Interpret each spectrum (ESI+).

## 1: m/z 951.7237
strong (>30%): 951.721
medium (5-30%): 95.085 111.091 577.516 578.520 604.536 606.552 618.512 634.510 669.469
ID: Small ions: 111.091 C6H11N2+, 95.085 C7H11+. The spectrum may be mixed. RT 9.8 min. Collision energy 35.

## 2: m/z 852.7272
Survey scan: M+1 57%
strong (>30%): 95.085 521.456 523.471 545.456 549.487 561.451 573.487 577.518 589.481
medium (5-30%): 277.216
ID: Ion C51H98NO8+, likely [M+NH4]+ of C51H94O8; structure open. RT 9.9 min. Collision energy 35.
Annotated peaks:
- 577.518 C37H69O4+
- 549.487 C35H65O4+
- 523.471 C33H63O4+
- 521.456 C33H61O4+
- 277.216 C18H29O2+
- 95.085 C7H11+

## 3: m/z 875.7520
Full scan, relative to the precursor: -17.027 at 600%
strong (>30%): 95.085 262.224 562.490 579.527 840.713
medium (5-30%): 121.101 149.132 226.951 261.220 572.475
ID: Neutral losses: H2O + NH3 to 840.713. Small ions: 149.132 C11H17+, 121.101 C9H13+, 95.085 C7H11+. RT 9.8 min. Collision energy 35.

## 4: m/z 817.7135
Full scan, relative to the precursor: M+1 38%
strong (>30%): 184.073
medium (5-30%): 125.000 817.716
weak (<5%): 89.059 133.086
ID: Ion C47H98N2O6P+, likely [M+H]+ of C47H97N2O6P; structure open. RT 9.8 min. Collision energy 35.
Annotated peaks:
- 817.716 precursor
- 184.073 C5H15NO4P+
- 125.000 C2H6O4P+

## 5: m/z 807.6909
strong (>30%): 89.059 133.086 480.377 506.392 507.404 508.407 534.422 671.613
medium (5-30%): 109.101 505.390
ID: Small ions: 109.101 C8H13+, 89.059 C4H9O2+. Commonly read as 89.059 (polyethylene glycol unit), though other structures fit. RT 9.9 min. Collision energy 35.

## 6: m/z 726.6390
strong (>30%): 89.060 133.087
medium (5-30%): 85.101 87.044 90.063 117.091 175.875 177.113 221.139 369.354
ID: Small ions: 117.091 C6H13O2+, 89.060 C4H9O2+, 87.044 C4H7O2+, 85.101 C6H13+. Commonly read as 89.060 (polyethylene glycol unit), though other structures fit. The spectrum may be mixed. RT 9.8 min. Collision energy 35.

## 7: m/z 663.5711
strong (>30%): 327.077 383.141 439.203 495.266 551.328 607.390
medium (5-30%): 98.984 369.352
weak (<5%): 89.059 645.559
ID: Ion formula C45H75O3+; adduct and structure open. A better scan would help confirm this. Some main peaks are unassigned, so the spectrum may be mixed. RT 9.8 min. Collision energy 35.

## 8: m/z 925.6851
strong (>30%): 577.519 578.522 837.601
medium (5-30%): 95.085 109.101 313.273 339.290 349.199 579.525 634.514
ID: Small ions: 109.101 C8H13+, 95.085 C7H11+. The spectrum may be mixed. RT 9.9 min. Collision energy 35.

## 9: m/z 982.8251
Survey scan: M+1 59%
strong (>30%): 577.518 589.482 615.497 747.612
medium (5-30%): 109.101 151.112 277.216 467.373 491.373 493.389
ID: Small ions: 151.112 C10H15O+, 109.101 C8H13+. RT 9.9 min. Collision energy 35.

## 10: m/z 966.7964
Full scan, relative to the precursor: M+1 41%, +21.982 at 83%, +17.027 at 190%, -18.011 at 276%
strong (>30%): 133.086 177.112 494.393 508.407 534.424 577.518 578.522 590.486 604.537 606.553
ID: Unknown. RT 9.8 min. Collision energy 35.

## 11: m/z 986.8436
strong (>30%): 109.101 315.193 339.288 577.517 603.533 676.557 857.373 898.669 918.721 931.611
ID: Small ions: 109.101 C8H13+. RT 9.9 min. Collision energy 35.

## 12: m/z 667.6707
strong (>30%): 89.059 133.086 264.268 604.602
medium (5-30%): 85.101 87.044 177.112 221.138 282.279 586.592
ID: Tentatively the lipid Cer 42:1;O2 (C42H83NO3, [M+NH4]+). The spectrum may be mixed. RT 9.9 min. Collision energy 35.
Annotated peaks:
- 604.602 C40H78NO2+ (C2H9NO lost)
- 586.592 C40H76NO+ (C2H11NO2 lost)
- 282.279 C18H36NO+
- 264.268 C18H34N+
- 87.044 C4H7O2+
- 85.101 C6H13+

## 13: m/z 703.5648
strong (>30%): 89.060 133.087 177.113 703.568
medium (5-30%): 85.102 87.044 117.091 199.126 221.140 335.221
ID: Small ions: 89.060 C4H9O2+, 87.044 C4H7O2+, 85.102 C6H13+. Commonly read as 89.060 (polyethylene glycol unit), though other structures fit. The spectrum may be mixed. RT 9.8 min. Collision energy 35.

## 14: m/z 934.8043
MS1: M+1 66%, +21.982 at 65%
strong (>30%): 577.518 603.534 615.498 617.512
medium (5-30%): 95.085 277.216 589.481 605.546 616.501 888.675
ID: Tentative composition C57H108NO8+. RT 9.8 min. Collision energy 35.
Annotated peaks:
- 617.512 C39H69O5+
- 605.546 C39H73O4+
- 603.534 C39H71O4+
- 589.481 C37H65O5+
- 577.518 C37H69O4+
- 277.216 C18H29O2+
- 95.085 C7H11+

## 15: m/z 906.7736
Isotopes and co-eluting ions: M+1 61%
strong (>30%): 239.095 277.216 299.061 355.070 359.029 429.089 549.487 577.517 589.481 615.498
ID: Ion formula C55H104NO8+; adduct and structure open. A better scan would help confirm this. RT 9.9 min. Collision energy 35.

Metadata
Mass spectrometer: Obitrap ID-X Tribrid
Study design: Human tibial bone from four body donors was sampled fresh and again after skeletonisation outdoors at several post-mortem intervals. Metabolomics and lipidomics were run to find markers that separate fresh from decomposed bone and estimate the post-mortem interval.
Sample: method: reversed-phase C18, positive ESI, lipidomics; run type: pooled QC; material: Bone
Title: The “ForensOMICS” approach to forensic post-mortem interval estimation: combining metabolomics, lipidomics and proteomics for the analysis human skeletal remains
